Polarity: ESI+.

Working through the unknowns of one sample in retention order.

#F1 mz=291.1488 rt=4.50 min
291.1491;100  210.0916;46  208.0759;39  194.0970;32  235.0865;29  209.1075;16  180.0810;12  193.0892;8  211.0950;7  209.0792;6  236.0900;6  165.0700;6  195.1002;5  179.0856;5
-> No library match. Formula candidates: C19H19N2O+, score 0.90. Top candidate: [M+H]+ of C19H18N2O. Assuming C19H19N2O+: peaks explained: 235.0865 C15H11N2O+, 210.0916 C14H12NO+, 209.1075 C14H13N2+, 208.0759 C14H10NO+, 194.0970 C14H12N+, 180.0810 C13H10N+, 179.0856 C14H11+, 165.0700 C13H9+. Precursor loses C4H8 to 235.0865.

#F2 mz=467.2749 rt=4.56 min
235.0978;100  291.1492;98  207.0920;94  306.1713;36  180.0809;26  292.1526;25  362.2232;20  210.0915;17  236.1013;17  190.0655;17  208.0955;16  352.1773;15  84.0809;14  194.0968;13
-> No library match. Formula: undetermined. Small ions: 84.0809 C5H10N+.

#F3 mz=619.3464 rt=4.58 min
315.1680;100  202.0843;73 [C10H13NNaO2+]  327.1678;22  148.0734;19 [C7H11NNaO+]  316.1712;13  203.0878;10  162.1127;6 [C7H16NO3+]  184.0734;4 [C10H11NNaO+]  328.1719;4  91.8894;3  241.9582;3  193.8773;3  70.0722;2  68.9711;2
-> Likely Stercobilinogen, CCC1C(=O)NC(Cc2[nH]c(Cc3[nH]c(CC4NC(=O)C(C)C4CC)c(C)c3CCC(=O)O)c(CCC(=O)O)c2C)C1C (C33H48N4O6, [M+Na]+).
Ranked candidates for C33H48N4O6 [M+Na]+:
- Stercobilinogen, CCC1C(=O)NC(Cc2[nH]c(Cc3[nH]c(CC4NC(=O)C(C)C4CC)c(C)c3CCC(=O)O)c(CCC(=O)O)c2C)C1C: 77%
- not listed: 23%

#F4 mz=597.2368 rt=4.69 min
180.1021;100 [C10H14NO2+]  597.2373;40 [precursor]  488.1844;17  181.1053;14  305.1859;10  489.1852;9 [C31H27FNaO3+]  91.8878;8  126.0915;7 [C7H12NO+]  408.9332;6  467.2618;6  127.0358;6  162.1127;6 [C7H16NO3+]  346.1866;6  545.5540;5
-> Tentatively ortho-Hydroxyatorvastatin, CC(C)c1c(C(=O)Nc2ccccc2O)c(-c2ccccc2)c(-c2ccc(F)cc2)n1CCC(O)CC(O)CC(=O)O or a related isomer (C33H35FN2O6, [M+Na]+). This scan alone may not settle the call.
Ranked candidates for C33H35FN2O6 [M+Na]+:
- ortho-Hydroxyatorvastatin, CC(C)c1c(C(=O)Nc2ccccc2O)c(-c2ccccc2)c(-c2ccc(F)cc2)n1CCC(O)CC(O)CC(=O)O: 27%
- CC(C)n1c(CCC(O)CC(O)CC(=O)O)c(-c2ccc(F)cc2)c(-c2ccccc2)c1C(=O)Nc1ccc(O)cc1: 3%
- not listed: 70%

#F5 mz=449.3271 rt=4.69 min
287.2005;100 [C19H27O2+]  207.0922;32  269.1899;28  235.0977;27 [C13H15O4+]  288.2038;23  320.1871;22  305.2113;19 [C19H29O3+]  123.0243;19  69.0702;17 [C5H9+]  125.0963;15 [C8H13O+]  249.1133;14 [C14H17O4+]  190.0656;12  180.0810;12  210.0915;12
-> Best ion formula, uncertain: C27H45O5+. This scan alone may not settle the call.

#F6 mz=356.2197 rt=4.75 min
356.2197;100 [precursor]  90.9767;28  220.9348;14  149.1328;9 [C11H17+]  95.0856;9 [C7H11+]  81.0700;8 [C6H9+]  288.9221;8  175.1482;7 [C13H19+]  161.1326;7 [C12H17+]  121.1012;6 [C9H13+]  147.1171;6 [C11H15+]  107.0856;6 [C8H11+]  135.1171;6 [C10H15+]  109.1015;6 [C8H13+]
-> Composition C20H31NNaO3+; not identified further. This ion alone may not settle the call.

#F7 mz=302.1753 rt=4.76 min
135.0444;100 [C8H7O2+]  95.0856;83 [C7H11+]  72.0811;80 [C4H10N+]  81.0700;68 [C6H9+]  302.1752;58 [precursor]  109.1014;53 [C8H13+]  67.0546;51 [C5H7+]  121.1016;30 [C9H13+]  135.1170;30 [C10H15+]  93.0698;28 [C7H9+]  69.0702;26 [C5H9+]  232.1333;24 [C14H18NO2+]  98.0602;22 [C5H8NO+]  107.0857;21 [C8H11+]
-> Tentatively Piperamide-C7:1, O=C(CCCCC=Cc1ccc2c(c1)OCO2)N1CCCC1 (C18H23NO3, [M+H]+). Class: Benzodioxoles.
Ranked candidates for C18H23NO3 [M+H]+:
- Piperamide-C7:1, O=C(CCCCC=Cc1ccc2c(c1)OCO2)N1CCCC1: 69%
- not listed: 31%

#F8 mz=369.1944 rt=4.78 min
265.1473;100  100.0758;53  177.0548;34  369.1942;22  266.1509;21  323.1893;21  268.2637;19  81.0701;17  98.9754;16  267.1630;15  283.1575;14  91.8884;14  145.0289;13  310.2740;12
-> Probably not a sample metabolite as such: calcium adduct ion, CaC18H33O5+. This scan alone may not settle the call.

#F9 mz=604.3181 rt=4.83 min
440.2233;100  250.1029;56 [C17H13FN+]  292.1501;35 [C20H19FN+]  441.2288;29  276.1185;21 [C19H15FN+]  380.1659;14  422.2116;14  91.8879;10  251.1065;9  91.8902;9  293.1528;8  294.1661;8 [C20H21FN+]  318.1657;7 [C22H21FN+]  183.9009;7
-> C35H43FN3O5+; most likely C35H39FN2O5 as [M+NH4]+. No structure assigned. Class: Pyrroles.
Ranked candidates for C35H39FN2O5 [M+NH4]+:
- CCOC(=O)CC(O)CC(O)CCn1c(-c2ccc(F)cc2)c(-c2ccccc2)c(C(=O)Nc2ccccc2)c1C(C)C: 13%
- not listed: 87%

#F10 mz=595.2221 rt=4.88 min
180.1021;100 [C10H14NO2+]  303.1702;44  444.1224;41  90.9767;19  445.1246;18  595.2233;17 [precursor]  91.8877;15  459.3459;11  348.3270;10  460.1927;10  552.1655;10  417.1339;9 [C25H21O6+]  577.7469;9  577.5181;8
-> C33H33FN2NaO6+; most likely C33H33FN2O6 as [M+Na]+. No structure assigned. This ion alone may not settle the call.

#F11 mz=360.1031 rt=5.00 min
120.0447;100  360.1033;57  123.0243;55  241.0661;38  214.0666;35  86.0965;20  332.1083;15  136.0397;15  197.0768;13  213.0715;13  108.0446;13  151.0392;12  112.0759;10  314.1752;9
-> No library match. Formula: undetermined. Precursor loses CO to 332.1083. Small ions: 112.0759 C6H10NO+, 108.0446 C6H6NO+, 86.0965 C5H12N+. Possible markers: 86.0965 (leucine or isoleucine immonium).

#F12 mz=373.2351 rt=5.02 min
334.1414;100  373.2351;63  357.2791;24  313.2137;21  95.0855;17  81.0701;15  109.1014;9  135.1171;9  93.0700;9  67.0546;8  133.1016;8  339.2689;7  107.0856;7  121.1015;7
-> Composition C21H34NaO4+; not identified further. This scan alone may not settle the call. Some main peaks are unassigned, so the spectrum may be mixed.

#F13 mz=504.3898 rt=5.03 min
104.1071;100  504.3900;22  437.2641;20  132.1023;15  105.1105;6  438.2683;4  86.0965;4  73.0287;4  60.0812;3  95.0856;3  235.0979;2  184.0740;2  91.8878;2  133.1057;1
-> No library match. Formula candidates: C27H54NO7+, score 0.64. Small ions: 132.1023 C6H14NO2+, 104.1071 C5H14NO+. Possible markers: 104.1071 (choline).

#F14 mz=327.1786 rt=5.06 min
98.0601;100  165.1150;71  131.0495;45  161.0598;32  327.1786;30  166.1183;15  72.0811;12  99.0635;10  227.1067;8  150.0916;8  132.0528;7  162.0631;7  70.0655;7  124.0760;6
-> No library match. Formula: undetermined. Small ions: 150.0916 C9H12NO+, 124.0760 C7H10NO+, 98.0601 C5H8NO+, 72.0811 C4H10N+, 70.0655 C4H8N+.

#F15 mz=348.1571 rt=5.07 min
348.1572;100 [precursor]  331.2636;20  187.0971;18 [C10H14NNaO+•]  81.0699;14 [C6H9+]  90.9767;12  91.8882;9  135.1169;8 [C10H15+]  147.1171;8 [C11H15+]  97.0651;7 [C6H9O+]  67.0546;7 [C5H7+]  123.0442;7 [C7H7O2+]  82.9449;6  295.2120;6  83.9794;6
-> Composition C20H23NNaO3+; not identified further. Class: Benzodioxoles. This ion alone may not settle the call.

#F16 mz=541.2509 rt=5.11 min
104.1071;100 [C5H14NO+]  422.2122;96  448.1918;70  250.1027;36 [C17H13FN+]  470.1368;32  380.1652;30  292.1494;29 [C20H19FN+]  276.1184;23 [C19H15FN+]  483.2478;21  146.9822;20  449.1957;19  318.1292;18  423.2159;16  276.0826;15 [C18H11FNO+]
-> Likely atorvastatin lactone, CC(C)c1c(C(=O)Nc2ccccc2)c(-c2ccccc2)c(-c2ccc(F)cc2)n1CCC1CC(O)CC(=O)O1 (C33H33FN2O4, [M+H]+). Class: Pyrroles. This scan alone may not settle the call.
Ranked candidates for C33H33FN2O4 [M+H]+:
- atorvastatin lactone, CC(C)c1c(C(=O)Nc2ccccc2)c(-c2ccccc2)c(-c2ccc(F)cc2)n1CCC1CC(O)CC(=O)O1: 70%
- CC(C)c1c(C(=O)Nc2ccccc2)c(-c2ccccc2)c(-c2ccc(F)cc2)n1CCC(O)CC=CC(=O)O: 8%
- not listed: 22%

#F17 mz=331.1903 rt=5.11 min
285.1850;100 [C19H25O2+]  149.0599;81 [C9H9O2+]  267.1744;40 [C19H23O+]  215.1068;38 [C14H15O2+]  331.1904;26 [precursor]  286.1882;22  191.1073;18 [C12H15O2+]  81.0702;18 [C6H9+]  197.0965;17 [C14H13O+]  95.0856;16 [C7H11+]  243.1378;14 [C16H19O2+]  225.1274;14 [C16H17O+]  295.2266;13  69.0702;12 [C5H9+]
-> Tentatively Carnosol, CC(C)c1cc2c(c(O)c1O)C13CCCC(C)(C)C1CC2OC3=O (C20H26O4, [M+H]+). Class: Prenol lipids.
Ranked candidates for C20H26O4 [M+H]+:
- Carnosol, CC(C)c1cc2c(c(O)c1O)C13CCCC(C)(C)C1CC2OC3=O: 61%
- CC(C)c1cc(O)c2c(c1O)C1CC3C(C)(C)CCCC23C(=O)O1: 7%
- CC(C)c1cc2c(c(O)c1O)C1C3CCC(C)(C)C1CC2OC3=O: 4%
- not listed: 28%

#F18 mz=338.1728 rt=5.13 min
338.1725;100 [precursor]  81.0700;27 [C6H9+]  95.0855;19 [C7H11+]  89.0598;17  67.0546;16 [C5H7+]  60.0448;15 [C2H6NO+]  109.1014;12 [C8H13+]  71.0859;11 [C5H11+]  91.8890;10  121.1014;9 [C9H13+]  57.0704;8 [C4H9+]  105.0703;7 [C8H9+]  107.0860;7 [C8H11+]  123.0808;7 [C8H11O+]
-> Best ion formula, uncertain: C19H25NNaO3+.
Ranked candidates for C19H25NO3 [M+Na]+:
- Dopamantine, O=C(NCCc1ccc(O)c(O)c1)C12CC3CC(CC(C3)C1)C2: 29%
- not listed: 71%

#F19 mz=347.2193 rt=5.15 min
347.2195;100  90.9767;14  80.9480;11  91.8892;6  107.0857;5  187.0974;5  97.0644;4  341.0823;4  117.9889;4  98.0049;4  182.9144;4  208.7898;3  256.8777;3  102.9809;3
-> Best ion formula, uncertain: C19H32NaO4+. This ion alone may not settle the call.

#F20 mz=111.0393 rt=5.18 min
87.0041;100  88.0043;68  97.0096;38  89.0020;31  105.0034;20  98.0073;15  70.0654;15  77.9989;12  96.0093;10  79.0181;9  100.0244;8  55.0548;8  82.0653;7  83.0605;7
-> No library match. Formula: undetermined.

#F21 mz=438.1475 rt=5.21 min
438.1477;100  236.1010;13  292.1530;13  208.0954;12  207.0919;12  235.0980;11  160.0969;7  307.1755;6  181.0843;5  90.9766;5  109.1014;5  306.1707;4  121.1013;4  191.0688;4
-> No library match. Formula: undetermined. Small ions: 160.0969 C7H14NO3+, 121.1013 C9H13+, 109.1014 C8H13+.

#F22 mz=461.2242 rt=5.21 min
119.0858;100 [C9H11+]  341.1183;78  245.0810;64 [C14H13O4+]  416.1658;43 [C17H26N3O9+]  135.0807;25 [C9H11O+]  165.0914;24 [C10H13O2+]  120.0891;23  263.0716;19  417.1705;14  107.0858;13 [C8H11+]  342.1220;12  131.0860;12 [C10H11+]  91.8880;11  105.0339;10 [C7H5O+]
-> Best ion formula, uncertain: C19H33N4O9+. This spectrum alone may not be enough to confirm it.
Ranked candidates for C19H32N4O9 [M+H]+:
- CC(C)C(NC(=O)C(CC(=O)O)NC(=O)C(NC(=O)C(N)CCC(=O)O)C(C)C)C(=O)O (in silico): 11%
- not listed: 89%

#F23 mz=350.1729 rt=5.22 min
350.1730;100 [precursor]  90.9766;16  81.0701;12 [C6H9+]  189.1127;12  57.0704;8 [C4H9+]  99.0805;7 [C6H11O+]  67.0546;7 [C5H7+]  83.0492;7 [C5H7O+]  101.0599;7 [C5H9O2+]  121.1016;7 [C9H13+]  95.0855;7 [C7H11+]  283.2479;7  241.1947;6 [C18H25+]  97.1013;5 [C7H13+]
-> C20H25NNaO3+; most likely C20H25NO3 as [M+Na]+. No structure assigned. Class: Benzodioxoles. This ion alone may not settle the call.

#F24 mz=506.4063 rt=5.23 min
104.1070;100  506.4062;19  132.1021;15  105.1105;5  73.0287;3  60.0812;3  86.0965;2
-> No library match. Formula candidates: C27H56NO7+, score 0.57. Small ions: 132.1021 C6H14NO2+, 104.1070 C5H14NO+. Possible markers: 104.1070 (choline).

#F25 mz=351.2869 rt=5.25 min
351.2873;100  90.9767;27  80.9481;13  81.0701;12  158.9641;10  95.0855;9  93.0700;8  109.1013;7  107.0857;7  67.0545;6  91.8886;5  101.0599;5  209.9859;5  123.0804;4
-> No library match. Formula: undetermined. Small ions: 123.0804 C8H11O+, 109.1013 C8H13+, 107.0857 C8H11+, 101.0599 C5H9O2+, 95.0855 C7H11+, 93.0700 C7H9+, 81.0701 C6H9+, 67.0545 C5H7+.

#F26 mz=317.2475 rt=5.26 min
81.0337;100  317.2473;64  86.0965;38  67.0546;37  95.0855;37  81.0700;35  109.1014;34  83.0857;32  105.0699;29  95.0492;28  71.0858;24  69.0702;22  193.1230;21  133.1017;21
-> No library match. Formula: undetermined. Small ions: 133.1017 C10H13+, 109.1014 C8H13+, 105.0699 C8H9+, 95.0855 C7H11+, 95.0492 C6H7O+, 86.0965 C5H12N+, 83.0857 C6H11+, 81.0700 C6H9+, 81.0337 C5H5O+, 71.0858 C5H11+, 69.0702 C5H9+, 67.0546 C5H7+. Possible markers: 86.0965 (leucine or isoleucine immonium).

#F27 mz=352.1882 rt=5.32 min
352.1884;100 [precursor]  311.1895;43 [C20H25NO2+•]  329.2003;19 [C20H27NO3+•]  95.0856;18 [C7H11+]  293.1787;16 [C20H23NO+•]  81.0700;12 [C6H9+]  312.1923;11  80.9480;9  67.0546;8 [C5H7+]  109.1015;7 [C8H13+]  126.0915;7 [C7H12NO+]  330.2037;6  123.1173;6 [C9H15+]  335.2953;5
-> Tentatively Piperamide-C9:1, O=C(CCCCCCC=Cc1ccc2c(c1)OCO2)N1CCCC1 (C20H27NO3, [M+Na]+). Class: Benzodioxoles. This ion alone may not settle the call.

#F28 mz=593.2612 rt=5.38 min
308.1258;100 [C17H19NNaO3+]  309.1293;23  593.2621;15 [precursor]  288.1398;7 [C20H18NO+]  536.3688;6  91.8875;6  91.8899;6  449.7707;6  344.2364;5  97.0649;5 [C6H9O+]  106.1327;5  54.9850;4
-> Best ion formula, uncertain: C34H38N2NaO6+.

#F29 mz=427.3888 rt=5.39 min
145.1338;100 [C7H17N2O+]  85.0285;74 [C4H5O2+]  128.1073;48 [C7H14NO+]  86.0965;45 [C5H12N+]  81.0336;40 [C5H5O+]  125.0962;39 [C8H13O+]  409.3782;38 [C25H49N2O2+]  189.1277;34 [C13H17O+]  149.0961;29 [C10H13O+]  81.0700;26 [C6H9+]  95.0856;22 [C7H11+]  89.1074;21 [C4H13N2+]  123.0243;19  71.0858;18 [C5H11+]
-> Best ion formula, uncertain: C25H51N2O3+. This scan alone may not settle the call.
